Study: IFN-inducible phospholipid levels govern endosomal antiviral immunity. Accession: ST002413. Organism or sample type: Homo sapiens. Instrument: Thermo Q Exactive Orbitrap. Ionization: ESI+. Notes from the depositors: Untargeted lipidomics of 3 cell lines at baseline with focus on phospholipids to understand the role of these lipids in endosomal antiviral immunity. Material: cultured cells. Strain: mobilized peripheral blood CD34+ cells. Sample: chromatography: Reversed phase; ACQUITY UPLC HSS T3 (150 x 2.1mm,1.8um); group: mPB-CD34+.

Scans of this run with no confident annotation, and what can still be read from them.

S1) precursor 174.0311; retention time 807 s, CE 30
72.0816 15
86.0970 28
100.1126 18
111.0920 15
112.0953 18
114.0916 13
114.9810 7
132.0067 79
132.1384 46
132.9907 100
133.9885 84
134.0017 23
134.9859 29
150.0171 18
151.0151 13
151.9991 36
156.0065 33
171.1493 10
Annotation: Unassigned.

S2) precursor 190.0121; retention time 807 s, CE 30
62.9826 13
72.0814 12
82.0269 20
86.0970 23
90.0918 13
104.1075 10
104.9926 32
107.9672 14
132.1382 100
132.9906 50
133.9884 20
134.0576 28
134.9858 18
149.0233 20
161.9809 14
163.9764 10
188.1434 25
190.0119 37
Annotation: Neutral losses: C2H4 to 161.9809.

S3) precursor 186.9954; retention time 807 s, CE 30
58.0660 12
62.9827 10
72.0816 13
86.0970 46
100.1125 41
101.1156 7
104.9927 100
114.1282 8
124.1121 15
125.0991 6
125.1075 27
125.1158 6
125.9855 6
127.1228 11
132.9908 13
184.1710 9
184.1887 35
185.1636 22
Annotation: Unassigned.
